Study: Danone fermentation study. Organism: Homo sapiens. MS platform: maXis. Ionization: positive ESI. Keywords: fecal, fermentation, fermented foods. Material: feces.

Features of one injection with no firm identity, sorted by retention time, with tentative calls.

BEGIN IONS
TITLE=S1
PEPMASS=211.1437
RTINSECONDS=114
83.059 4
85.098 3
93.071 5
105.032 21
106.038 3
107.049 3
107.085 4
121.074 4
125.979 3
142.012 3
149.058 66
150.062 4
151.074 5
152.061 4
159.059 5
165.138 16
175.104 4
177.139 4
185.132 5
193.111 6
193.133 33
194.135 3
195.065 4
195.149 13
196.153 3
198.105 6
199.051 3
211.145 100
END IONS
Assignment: Precursor loses H2O to 193.133, CH2O2 to 165.138. By mass alone: 165.138 C10H17N2+, 107.085 C8H11+, 107.049 C7H7O+, 93.071 C7H9+. No formula scored well. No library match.

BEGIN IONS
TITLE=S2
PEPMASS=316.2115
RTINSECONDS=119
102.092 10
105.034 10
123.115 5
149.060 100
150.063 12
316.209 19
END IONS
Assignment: Tentative composition C16H30NO5+. This scan alone may not settle the call. Confidence 0.87.
Peak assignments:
102.092: C5H12NO+
149.060: C9H9O2+
316.209: C16H30NO5+ precursor

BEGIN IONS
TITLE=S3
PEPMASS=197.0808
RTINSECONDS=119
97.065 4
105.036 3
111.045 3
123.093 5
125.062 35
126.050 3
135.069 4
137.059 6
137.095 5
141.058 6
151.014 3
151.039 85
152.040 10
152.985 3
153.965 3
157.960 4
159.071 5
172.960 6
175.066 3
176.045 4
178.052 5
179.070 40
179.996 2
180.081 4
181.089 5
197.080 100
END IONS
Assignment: Likely formula C10H12O4 ([M+H]+, ion C10H13O4+). This scan alone may not settle the call. Confidence 0.91.
Structure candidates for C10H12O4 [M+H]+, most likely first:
beta-Hydroxypropiovanillone, COc1cc(C(=O)CCO)ccc1O: 31%
Ethyl vanillate, CCOC(=O)c1ccc(O)c(OC)c1: 7%
2,4'-dihydroxy-3'-methoxypropiophenone, COc1cc(C(=O)C(C)O)ccc1O: 3%
other: 59%
Peak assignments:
97.065: C6H9O+
137.059: C8H9O2+
151.039: C8H7O3+
179.070: C10H11O3+
197.080: C10H13O4+ precursor

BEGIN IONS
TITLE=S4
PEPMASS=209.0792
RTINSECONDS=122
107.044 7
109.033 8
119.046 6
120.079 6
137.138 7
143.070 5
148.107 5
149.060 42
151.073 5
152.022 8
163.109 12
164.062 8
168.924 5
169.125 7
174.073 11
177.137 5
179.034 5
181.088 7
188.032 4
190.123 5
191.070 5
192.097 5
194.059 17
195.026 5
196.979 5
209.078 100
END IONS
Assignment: By mass alone: 148.107 C5H14N3O2+, 143.070 C7H11O3+. No formula scored well. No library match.

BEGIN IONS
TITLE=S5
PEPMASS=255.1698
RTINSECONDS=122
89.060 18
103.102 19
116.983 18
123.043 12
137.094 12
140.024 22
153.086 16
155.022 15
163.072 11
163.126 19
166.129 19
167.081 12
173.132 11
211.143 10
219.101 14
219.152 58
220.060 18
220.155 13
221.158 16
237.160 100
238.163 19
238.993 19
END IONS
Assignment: By mass alone: 173.132 C13H17+, 167.081 C8H11N2O2+, 89.060 C4H9O2+. Commonly read as 89.060 (polyethylene glycol unit), though other structures fit. No formula scored well. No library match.

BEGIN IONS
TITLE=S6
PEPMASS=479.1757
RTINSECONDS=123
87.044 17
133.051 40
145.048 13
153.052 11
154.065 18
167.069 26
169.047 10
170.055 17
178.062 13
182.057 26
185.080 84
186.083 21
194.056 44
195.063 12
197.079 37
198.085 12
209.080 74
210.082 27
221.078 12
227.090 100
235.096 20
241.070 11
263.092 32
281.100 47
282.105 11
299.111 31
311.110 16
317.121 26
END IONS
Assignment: Likely Kelampayoside A, COc1cc(OC2OC(COC3OCC(O)(CO)C3O)C(O)C(O)C2O)cc(OC)c1OC or a close isomer (C20H30O13, [M+H]+). Class: Organooxygen compounds. Confidence 0.86.
Structure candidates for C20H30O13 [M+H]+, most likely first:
Kelampayoside A, COc1cc(OC2OC(COC3OCC(O)(CO)C3O)C(O)C(O)C2O)cc(OC)c1OC: 24%
COc1cc(OC2OC(COC3OCC(O)C(O)C3O)C(O)C(O)C2O)cc(OC)c1OC: 3%
other: 73%
Peak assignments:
87.044: C4H7O2+
167.069: C9H11O3+
178.062: C10H10O3+•
182.057: C9H10O4+•
185.080: C9H13O4+
194.056: C10H10O4+•
197.079: C10H13O4+
209.080: C11H13O4+
227.090: C11H15O5+
235.096: C13H15O4+
241.070: C11H13O6+
263.092: C14H15O5+
281.100: C14H17O6+
299.111: C14H19O7+
311.110: C15H19O7+
317.121: C14H21O8+

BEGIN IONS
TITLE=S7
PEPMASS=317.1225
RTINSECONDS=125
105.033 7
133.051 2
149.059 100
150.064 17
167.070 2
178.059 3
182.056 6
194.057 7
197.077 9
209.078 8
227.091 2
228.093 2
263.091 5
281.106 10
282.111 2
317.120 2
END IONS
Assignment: Likely formula C14H20O8 ([M+H]+, ion C14H21O8+). This scan alone may not settle the call. Confidence 0.83.
Peak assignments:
105.033: C7H5O+
149.059: C9H9O2+
263.091: C14H15O5+
317.120: C14H21O8+ precursor

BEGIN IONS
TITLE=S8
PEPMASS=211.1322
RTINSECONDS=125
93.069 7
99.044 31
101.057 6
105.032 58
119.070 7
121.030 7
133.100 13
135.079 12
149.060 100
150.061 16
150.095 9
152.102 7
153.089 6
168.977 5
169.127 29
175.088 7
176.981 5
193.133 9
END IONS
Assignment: Likely formula C12H18O3 ([M+H]+, ion C12H19O3+). This scan alone may not settle the call. Confidence 0.78.
Structure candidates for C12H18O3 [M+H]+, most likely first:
CC(=O)C=CC1C2(C)CC(O)CC1(C)O2: 10%
other: 90%
Peak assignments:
93.069: C7H9+
99.044: C5H7O2+
119.070: C5H11O3+
133.100: C10H13+
149.060: C9H9O2+

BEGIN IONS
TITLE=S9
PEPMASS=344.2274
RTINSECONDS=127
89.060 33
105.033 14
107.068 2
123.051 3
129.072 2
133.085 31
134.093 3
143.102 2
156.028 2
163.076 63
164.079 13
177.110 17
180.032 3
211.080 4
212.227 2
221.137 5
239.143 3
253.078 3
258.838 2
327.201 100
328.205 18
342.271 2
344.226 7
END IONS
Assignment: [M+NH4]+ of C14H30O8; best candidate, uncertain: heptaethylene glycol, OCCOCCOCCOCCOCCOCCOCCO. This scan alone may not settle the call. Confidence 0.52.
Structure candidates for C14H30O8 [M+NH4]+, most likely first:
heptaethylene glycol, OCCOCCOCCOCCOCCOCCOCCO: 52%
other: 48%
Peak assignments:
89.060: C4H9O2+
105.033: C7H5O+
133.085: C6H13O3+
327.201: C14H31O8+
344.226: C14H34NO8+ precursor

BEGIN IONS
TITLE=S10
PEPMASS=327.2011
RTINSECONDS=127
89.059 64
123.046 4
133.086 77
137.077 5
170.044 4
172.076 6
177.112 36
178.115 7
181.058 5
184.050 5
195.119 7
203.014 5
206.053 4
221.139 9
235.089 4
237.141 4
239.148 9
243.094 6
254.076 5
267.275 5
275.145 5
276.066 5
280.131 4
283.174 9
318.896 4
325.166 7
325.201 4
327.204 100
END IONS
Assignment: Tentative formulas, best first: C14H31O8+, score 0.65. If right, neutral C14H30O8, [M+H]+. If C14H31O8+: fragment formulas: 283.174 C12H27O7+, 239.148 C10H23O6+, 221.139 C10H21O5+, 177.112 C8H17O4+, 133.086 C6H13O3+, 89.059 C4H9O2+. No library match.

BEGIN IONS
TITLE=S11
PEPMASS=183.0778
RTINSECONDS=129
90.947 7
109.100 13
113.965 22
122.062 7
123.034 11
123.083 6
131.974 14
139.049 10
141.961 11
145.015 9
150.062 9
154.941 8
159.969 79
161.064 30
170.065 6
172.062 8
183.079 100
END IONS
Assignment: Tentative composition C6H16O4P+. The call may need more than this one scan. Much of the strong signal is not assigned to this ion.

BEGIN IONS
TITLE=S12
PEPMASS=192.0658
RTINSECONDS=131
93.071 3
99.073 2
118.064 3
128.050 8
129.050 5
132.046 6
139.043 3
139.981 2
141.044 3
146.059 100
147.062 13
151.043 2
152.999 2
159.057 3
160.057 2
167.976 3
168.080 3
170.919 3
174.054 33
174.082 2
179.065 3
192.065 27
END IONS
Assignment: [M+H]+ of C10H9NO3; best candidate, uncertain: (2-oxo-2,3-dihydro-1H-indol-3-yl)acetic acid, O=C(O)CC1C(O)=Nc2ccccc21. This scan alone may not settle the call. Confidence 0.57.
Structure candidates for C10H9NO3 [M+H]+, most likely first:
(2-oxo-2,3-dihydro-1H-indol-3-yl)acetic acid, O=C(O)CC1C(O)=Nc2ccccc21: 57%
5-hydroxyindole-3-acetic acid, O=C(O)Cc1c[nH]c2ccc(O)cc12: 4%
other: 39%
Peak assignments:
128.050: C9H6N+
146.059: C9H8NO+
174.054: C10H8NO2+
192.065: C10H10NO3+ precursor

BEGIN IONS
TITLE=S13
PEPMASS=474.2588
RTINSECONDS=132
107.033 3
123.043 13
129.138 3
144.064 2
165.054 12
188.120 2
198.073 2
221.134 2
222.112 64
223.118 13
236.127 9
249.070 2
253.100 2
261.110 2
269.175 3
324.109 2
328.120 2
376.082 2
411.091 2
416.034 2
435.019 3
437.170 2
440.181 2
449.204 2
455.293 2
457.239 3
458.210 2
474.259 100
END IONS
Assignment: Tentatively Di-dihydrocaffeoyl spermidine, O=C(CCc1ccc(O)c(O)c1)NCCCCNCCCNC(=O)CCc1ccc(O)c(O)c1 or a related isomer (C25H35N3O6, [M+H]+). Confidence 0.58.
Structure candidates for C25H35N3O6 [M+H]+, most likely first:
Di-dihydrocaffeoyl spermidine, O=C(CCc1ccc(O)c(O)c1)NCCCCNCCCNC(=O)CCc1ccc(O)c(O)c1: 20%
NCCCCN(CCCNC(=O)CCc1ccc(O)c(O)c1)C(=O)CCc1ccc(O)c(O)c1: 10%
NCCCN(CCCCNC(=O)CCc1ccc(O)c(O)c1)C(=O)CCc1ccc(O)c(O)c1: 5%
other: 65%
Peak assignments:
107.033: C3H7O4+
123.043: C5H5N3O+•
129.138: C7H17N2+
165.054: C9H9O3+
222.112: C12H16NO3+
236.127: C13H18NO3+
474.259: C25H36N3O6+ precursor

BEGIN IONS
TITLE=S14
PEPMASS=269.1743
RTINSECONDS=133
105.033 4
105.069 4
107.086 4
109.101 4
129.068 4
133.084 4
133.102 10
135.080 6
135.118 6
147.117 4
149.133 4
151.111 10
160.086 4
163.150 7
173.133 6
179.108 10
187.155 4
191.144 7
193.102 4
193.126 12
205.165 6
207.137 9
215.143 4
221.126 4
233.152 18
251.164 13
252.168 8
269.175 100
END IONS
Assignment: Composition C15H25O4+; not identified further.

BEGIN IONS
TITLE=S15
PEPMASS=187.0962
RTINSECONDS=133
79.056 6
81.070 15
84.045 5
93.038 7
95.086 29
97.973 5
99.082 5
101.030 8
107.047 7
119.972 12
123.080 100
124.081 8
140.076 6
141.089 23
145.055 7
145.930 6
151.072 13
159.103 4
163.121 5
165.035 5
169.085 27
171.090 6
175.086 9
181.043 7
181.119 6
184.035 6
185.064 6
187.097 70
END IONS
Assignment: Likely formula C9H14O4 ([M+H]+, ion C9H15O4+). This scan alone may not settle the call. Confidence 0.91.
Peak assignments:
81.070: C6H9+
95.086: C7H11+
123.080: C8H11O+
169.085: C9H13O3+
187.097: C9H15O4+ precursor
